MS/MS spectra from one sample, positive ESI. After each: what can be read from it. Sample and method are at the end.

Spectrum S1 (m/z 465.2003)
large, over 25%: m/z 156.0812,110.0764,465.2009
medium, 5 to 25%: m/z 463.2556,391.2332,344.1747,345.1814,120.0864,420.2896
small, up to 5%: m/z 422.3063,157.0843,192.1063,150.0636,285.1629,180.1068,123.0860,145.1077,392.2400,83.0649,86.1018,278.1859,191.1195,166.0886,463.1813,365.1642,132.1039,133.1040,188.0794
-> Ion C24H30N2NaO6+, likely [M+Na]+ of C24H30N2O6; structure open. Class: Cinnamic acids and derivatives. Another ion of the same compound would help confirm this. (p = 0.83). Retention time: 249 s.
Fragment ions: 465.2009 precursor | 156.0812 C11H10N+

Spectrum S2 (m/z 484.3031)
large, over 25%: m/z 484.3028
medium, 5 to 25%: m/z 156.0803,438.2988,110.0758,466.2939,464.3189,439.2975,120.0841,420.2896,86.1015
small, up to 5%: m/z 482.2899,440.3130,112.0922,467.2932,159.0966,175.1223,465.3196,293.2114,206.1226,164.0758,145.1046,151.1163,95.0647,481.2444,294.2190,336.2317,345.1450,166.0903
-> Losses from the precursor: H2O to 466.2939, CO2 to 440.3130, CH2O2 to 438.2988, CH2O2 + H2O to 420.2896. Formula: undetermined. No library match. Retention time: 240 s.

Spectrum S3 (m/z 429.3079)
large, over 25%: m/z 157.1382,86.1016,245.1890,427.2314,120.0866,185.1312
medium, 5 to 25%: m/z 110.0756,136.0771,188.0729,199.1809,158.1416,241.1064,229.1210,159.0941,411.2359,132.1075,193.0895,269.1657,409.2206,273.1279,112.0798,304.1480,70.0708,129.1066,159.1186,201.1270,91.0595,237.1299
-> Ion C21H41N4O5+, likely [M+H]+ of C21H40N4O5; structure open. Some main peaks are unassigned, so the spectrum may be mixed. Retention time: 233 s.

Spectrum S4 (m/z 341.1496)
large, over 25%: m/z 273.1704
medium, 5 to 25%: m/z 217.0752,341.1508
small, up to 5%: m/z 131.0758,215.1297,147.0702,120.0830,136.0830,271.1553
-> Ion formula C17H22N2NaO4+; adduct and structure open. Another ion of the same compound would help confirm this. Some main peaks are unassigned, so the spectrum may be mixed. Retention time: 242 s.

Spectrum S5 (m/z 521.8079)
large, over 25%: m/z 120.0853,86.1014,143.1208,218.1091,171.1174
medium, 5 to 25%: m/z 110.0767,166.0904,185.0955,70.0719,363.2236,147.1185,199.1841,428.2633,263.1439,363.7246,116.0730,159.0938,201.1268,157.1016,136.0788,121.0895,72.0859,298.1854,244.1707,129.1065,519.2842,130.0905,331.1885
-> Formula: undetermined. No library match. Retention time: 230 s.

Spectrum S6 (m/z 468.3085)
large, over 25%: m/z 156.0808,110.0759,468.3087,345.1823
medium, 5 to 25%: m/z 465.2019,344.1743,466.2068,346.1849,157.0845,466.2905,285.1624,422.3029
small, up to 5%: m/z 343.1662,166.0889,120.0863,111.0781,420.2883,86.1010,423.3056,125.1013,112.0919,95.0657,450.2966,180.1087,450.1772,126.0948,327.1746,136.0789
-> Tentative composition C24H42N3O6+. This scan alone may not settle the call. Some main peaks are unassigned, so the spectrum may be mixed. Retention time: 248 s.

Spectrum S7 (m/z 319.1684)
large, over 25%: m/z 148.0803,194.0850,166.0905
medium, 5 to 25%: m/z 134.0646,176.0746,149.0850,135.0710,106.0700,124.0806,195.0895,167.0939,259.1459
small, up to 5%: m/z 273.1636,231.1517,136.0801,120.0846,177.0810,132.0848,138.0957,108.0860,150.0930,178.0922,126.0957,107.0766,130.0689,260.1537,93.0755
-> Ion formula C17H23N2O4+; adduct and structure open. This scan alone may not settle the call. Some main peaks are unassigned, so the spectrum may be mixed. Retention time: 242 s.

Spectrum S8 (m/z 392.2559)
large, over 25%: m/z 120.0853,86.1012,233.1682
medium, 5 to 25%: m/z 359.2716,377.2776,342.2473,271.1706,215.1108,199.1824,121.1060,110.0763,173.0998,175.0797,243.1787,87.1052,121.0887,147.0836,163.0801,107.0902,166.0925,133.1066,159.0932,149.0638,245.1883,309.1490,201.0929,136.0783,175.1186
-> Tentative composition C21H34N3O4+. Some main peaks are unassigned, so the spectrum may be mixed. Retention time: 241 s.

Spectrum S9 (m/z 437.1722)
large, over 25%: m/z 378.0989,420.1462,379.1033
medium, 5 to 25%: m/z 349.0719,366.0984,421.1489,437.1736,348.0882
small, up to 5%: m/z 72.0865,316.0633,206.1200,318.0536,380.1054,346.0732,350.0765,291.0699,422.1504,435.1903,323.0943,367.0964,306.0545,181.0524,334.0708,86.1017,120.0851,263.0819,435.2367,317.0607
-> Losses from the precursor: NH3 to 420.1462, C3H9N to 378.0989. Candidate ion formulas, none certain: C16H29N4O8S+, score 0.41. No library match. Retention time: 238 s.

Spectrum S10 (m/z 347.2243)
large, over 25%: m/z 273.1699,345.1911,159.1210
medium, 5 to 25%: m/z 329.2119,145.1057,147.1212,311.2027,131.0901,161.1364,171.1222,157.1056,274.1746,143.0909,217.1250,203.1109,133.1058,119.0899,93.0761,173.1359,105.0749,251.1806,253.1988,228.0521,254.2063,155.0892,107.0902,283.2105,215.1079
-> Tentative composition C21H31O4+. Another ion of the same compound would help confirm this. Some main peaks are unassigned, so the spectrum may be mixed. Retention time: 237 s.

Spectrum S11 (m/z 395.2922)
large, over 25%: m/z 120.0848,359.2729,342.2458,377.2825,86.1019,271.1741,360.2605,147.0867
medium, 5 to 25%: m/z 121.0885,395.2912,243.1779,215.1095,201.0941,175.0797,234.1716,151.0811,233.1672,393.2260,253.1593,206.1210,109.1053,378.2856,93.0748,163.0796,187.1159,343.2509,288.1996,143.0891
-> Ion C22H39N2O4+, likely [M+H]+ of C22H38N2O4; structure open. Some main peaks are unassigned, so the spectrum may be mixed. Retention time: 237 s.

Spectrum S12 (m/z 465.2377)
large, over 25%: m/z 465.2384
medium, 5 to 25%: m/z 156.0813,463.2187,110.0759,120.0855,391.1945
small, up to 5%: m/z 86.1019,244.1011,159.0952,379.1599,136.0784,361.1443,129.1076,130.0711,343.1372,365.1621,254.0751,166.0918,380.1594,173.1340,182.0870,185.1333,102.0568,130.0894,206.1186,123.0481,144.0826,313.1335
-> Tentative composition C25H34N2NaO5+. Another ion of the same compound would help confirm this. Retention time: 232 s.

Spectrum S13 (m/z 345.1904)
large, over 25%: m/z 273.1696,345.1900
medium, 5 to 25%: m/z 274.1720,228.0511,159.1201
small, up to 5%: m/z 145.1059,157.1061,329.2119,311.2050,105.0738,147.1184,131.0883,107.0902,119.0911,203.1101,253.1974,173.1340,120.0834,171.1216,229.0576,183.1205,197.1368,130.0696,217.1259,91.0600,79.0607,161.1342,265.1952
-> Tentative composition C21H29O2S+. This scan alone may not settle the call. (p = 0.70). Retention time: 238 s.
Ranked candidates for C21H28O2S [M+H]+: CC(=O)C1CCC2C3CC4SCC5(CCC(=O)C=C45)C3CCC12C 0.25 | CC(=O)C1CCC2C3CC4=C5CC(=O)CCC5(CS4)C3CCC12C 0.05 | not listed 0.70
Fragment ions: 345.1900 precursor | 273.1696 C18H25S+ (loss of C3H4O2) | 159.1201 C9H19S+ (loss of C12H10O2) | 157.1061 C9H17S+ (loss of C12H12O2) | 145.1059 C8H17S+

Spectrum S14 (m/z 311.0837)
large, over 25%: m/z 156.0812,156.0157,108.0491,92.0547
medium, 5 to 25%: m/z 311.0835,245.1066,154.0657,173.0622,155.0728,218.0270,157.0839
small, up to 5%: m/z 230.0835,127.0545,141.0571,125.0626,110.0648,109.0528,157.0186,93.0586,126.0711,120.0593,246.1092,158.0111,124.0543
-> Likely Sulfadimethoxine, COc1cc(NS(=O)(=O)c2ccc(N)cc2)nc(OC)n1 (C12H14N4O4S, [M+H]+). Class: Benzene and substituted derivatives. (p = 0.79). Retention time: 246 s.
Ranked candidates for C12H14N4O4S [M+H]+: Sulfadimethoxine, COc1cc(NS(=O)(=O)c2ccc(N)cc2)nc(OC)n1 0.79 | sulphamoprine, COc1cc(OC)nc(NS(=O)(=O)c2ccc(N)cc2)n1 0.09 | Sulfadoxine, COc1ncnc(NS(=O)(=O)c2ccc(N)cc2)c1OC 0.05 | not listed 0.07
Fragment ions: 311.0835 precursor | 245.1066 C12H13N4O2+ (loss of H2O2S) | 156.0812 C11H10N+ (loss of CH5N3O4S) | 127.0545 C10H7+ (loss of C2H8N4O4S) | 108.0491 C3H10NOS+ | 92.0547 C3H10NS+

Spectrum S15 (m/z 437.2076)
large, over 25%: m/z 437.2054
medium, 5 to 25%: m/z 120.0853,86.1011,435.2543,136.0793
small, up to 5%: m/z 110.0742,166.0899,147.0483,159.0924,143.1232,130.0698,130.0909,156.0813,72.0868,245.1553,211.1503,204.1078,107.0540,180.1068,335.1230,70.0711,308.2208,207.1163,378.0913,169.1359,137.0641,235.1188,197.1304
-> Ion formula C23H30N2NaO5+; adduct and structure open. Another ion of the same compound would help confirm this. Retention time: 232 s.

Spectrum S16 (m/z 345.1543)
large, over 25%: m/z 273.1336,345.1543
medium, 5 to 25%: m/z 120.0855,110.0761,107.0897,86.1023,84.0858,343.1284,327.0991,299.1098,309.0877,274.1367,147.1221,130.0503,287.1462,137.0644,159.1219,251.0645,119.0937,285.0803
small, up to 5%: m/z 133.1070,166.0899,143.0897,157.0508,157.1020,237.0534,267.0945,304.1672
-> Candidate ion formulas, none certain: C20H25O3S+, score 0.11. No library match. Retention time: 230 s.

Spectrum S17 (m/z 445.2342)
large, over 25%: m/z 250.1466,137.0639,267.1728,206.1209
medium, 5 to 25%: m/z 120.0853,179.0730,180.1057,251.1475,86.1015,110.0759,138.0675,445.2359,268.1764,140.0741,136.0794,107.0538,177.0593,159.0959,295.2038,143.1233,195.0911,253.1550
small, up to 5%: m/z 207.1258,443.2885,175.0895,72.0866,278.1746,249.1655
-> Ion C24H33N2O6+, likely [M+H]+ of C24H32N2O6; structure open. Retention time: 239 s.

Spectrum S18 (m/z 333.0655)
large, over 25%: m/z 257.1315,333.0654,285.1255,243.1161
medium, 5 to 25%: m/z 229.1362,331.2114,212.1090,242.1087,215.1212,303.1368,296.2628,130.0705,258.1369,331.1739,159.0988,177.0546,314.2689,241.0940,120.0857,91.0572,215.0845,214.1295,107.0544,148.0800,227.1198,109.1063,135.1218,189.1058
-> Tentative composition C12H14N4NaO4S+. This scan alone may not settle the call. Some main peaks are unassigned, so the spectrum may be mixed. Retention time: 247 s.

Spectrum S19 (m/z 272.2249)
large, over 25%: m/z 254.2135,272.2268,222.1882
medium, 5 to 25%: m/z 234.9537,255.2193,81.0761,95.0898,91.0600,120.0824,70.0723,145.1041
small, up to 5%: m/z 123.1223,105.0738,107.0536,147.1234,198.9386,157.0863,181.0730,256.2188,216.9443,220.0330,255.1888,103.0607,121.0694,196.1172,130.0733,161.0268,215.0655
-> Ion C15H30NO3+, likely [M+H]+ of C15H29NO3; structure open. This scan alone may not settle the call. (p = 0.79). Retention time: 228 s.
Ranked candidates for C15H29NO3 [M+H]+: COC(=O)CCCCCCCC1CCC(O)C(C)N1 0.43 | not listed 0.57
Fragment ions: 272.2268 precursor | 254.2135 C15H28NO2+ (loss of H2O) | 222.1882 C14H24NO+ (loss of CH6O2) | 120.0824 C8H10N+ (loss of C7H20O3)

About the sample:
Source: Mus musculus
Instrument: impact
Treatment: Trypanosoma cruzi infection (CL+Luc)
Time: day 17 post-infection
Latitude and longitude as deposited: 32.84 N, 117.26 W
Method: LC-MS C18 positive ESI, maXis Impact
Material: feces
Infection phase: post
Health: Chagas disease (infected)
Extract: 50% methanol
